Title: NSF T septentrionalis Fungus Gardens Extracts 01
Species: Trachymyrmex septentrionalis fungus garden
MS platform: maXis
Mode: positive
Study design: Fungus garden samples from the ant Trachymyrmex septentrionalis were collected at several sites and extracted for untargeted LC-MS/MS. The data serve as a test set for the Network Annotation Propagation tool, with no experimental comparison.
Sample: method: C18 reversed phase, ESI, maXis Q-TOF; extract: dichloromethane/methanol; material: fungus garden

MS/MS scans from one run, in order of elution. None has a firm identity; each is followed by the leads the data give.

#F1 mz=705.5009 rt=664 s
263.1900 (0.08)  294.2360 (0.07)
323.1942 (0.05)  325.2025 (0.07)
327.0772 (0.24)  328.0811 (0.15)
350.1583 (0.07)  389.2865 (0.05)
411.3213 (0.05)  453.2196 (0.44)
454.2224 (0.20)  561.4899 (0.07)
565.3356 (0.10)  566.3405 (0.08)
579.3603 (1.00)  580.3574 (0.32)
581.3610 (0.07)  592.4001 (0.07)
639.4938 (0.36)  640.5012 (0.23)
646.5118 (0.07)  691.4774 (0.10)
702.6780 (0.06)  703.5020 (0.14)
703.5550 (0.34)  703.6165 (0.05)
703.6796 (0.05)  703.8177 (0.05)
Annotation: Ion formula probably C45H70O4P+. This scan alone may not settle the call.

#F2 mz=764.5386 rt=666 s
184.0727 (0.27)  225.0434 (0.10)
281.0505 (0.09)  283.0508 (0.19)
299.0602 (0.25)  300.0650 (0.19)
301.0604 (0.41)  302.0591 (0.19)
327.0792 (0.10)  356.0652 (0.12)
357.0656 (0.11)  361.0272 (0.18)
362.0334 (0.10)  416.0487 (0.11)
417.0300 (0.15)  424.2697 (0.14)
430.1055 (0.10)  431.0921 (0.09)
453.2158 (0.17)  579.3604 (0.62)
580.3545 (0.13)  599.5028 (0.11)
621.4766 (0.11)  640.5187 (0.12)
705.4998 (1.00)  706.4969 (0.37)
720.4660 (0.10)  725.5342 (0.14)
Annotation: Ion formula probably C40H79NO10P+. This scan alone may not settle the call.

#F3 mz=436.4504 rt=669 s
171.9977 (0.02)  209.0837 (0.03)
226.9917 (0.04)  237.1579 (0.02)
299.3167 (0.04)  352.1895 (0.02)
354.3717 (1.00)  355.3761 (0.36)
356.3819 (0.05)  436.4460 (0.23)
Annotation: Ion C29H58NO+, likely [M+H]+ of C29H57NO; structure open.
Structure candidates for C29H57NO [M+H]+, most likely first: 10% N-cyclohexyl-N-methyldocosanamide, CCCCCCCCCCCCCCCCCCCCCC(=O)N(C)C1CCCCC1 | 8% CCCCCCCCCCCCCCCCCCCCCCC(=O)NC1CCCCC1 (in silico) | 82% not listed
Assigned peaks: 354.3717 C23H48NO+ (C6H10 lost) | 436.4460 C29H58NO+ (precursor)

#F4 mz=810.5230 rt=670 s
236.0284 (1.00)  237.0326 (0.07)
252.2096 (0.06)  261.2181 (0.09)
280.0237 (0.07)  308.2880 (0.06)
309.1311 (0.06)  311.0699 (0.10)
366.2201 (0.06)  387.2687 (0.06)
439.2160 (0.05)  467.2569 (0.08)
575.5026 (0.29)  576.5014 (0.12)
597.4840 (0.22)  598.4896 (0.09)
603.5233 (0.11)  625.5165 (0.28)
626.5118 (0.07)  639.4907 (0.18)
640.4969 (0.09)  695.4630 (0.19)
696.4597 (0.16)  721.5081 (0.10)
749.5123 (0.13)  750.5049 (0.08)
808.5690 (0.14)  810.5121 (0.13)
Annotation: A weak lead: PS 36:2, C42H78NO10P, [M+Na]+.
Assigned peaks: 236.0284 C5H12NNaO6P+ | 261.2181 C16H30NaO+ | 309.1311 C14H22NaO6+ | 387.2687 C28H35O+ | 467.2569 C25H40O6P+ | 639.4907 C41H68O3P+

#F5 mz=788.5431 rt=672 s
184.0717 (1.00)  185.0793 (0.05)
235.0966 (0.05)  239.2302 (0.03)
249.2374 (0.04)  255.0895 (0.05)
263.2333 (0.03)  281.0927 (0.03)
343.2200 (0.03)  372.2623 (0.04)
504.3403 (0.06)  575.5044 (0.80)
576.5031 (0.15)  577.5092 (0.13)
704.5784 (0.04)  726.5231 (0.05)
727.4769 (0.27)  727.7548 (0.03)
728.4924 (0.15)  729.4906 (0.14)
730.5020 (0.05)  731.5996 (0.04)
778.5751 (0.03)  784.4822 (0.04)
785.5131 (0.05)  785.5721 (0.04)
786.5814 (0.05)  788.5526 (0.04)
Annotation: Ion formula probably C42H79NO10P+. Class: Glycerophospholipids.
Assigned peaks: 235.0966 C13H15O4+ | 575.5044 C37H67O4+ | 727.4769 C39H70NO9P+• | 729.4906 C39H72NO9P+• | 730.5020 C39H73NO9P+ (C3H6O lost)

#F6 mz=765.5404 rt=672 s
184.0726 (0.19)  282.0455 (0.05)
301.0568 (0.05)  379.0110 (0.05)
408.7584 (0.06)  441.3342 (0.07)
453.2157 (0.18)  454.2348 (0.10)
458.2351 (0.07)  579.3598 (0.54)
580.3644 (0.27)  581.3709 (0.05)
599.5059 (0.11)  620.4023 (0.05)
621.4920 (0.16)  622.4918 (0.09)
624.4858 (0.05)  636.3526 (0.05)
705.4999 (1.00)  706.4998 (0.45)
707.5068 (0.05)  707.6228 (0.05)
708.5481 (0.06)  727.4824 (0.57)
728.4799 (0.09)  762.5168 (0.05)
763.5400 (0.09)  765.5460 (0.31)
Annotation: Composition C42H79NaO8P+; not identified further. This ion alone may not settle the call. Much of the strong signal is not assigned to this ion.

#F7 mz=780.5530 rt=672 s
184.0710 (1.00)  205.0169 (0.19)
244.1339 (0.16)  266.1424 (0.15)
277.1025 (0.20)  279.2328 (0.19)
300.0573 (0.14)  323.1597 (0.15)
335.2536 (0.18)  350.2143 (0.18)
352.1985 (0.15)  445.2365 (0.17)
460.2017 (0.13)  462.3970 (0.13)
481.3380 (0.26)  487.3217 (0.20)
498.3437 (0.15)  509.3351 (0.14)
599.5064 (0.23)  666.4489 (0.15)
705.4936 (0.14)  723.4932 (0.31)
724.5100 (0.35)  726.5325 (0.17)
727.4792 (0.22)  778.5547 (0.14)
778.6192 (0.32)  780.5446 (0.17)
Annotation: Ion formula probably C44H79NO8P+.

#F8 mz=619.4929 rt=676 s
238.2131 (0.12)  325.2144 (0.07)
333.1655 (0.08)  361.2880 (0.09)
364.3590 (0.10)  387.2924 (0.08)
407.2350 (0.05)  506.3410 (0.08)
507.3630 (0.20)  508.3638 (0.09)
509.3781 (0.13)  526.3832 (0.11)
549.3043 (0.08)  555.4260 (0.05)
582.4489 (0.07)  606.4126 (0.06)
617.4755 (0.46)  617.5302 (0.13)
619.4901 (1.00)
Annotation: Ion formula probably C38H67O6+.
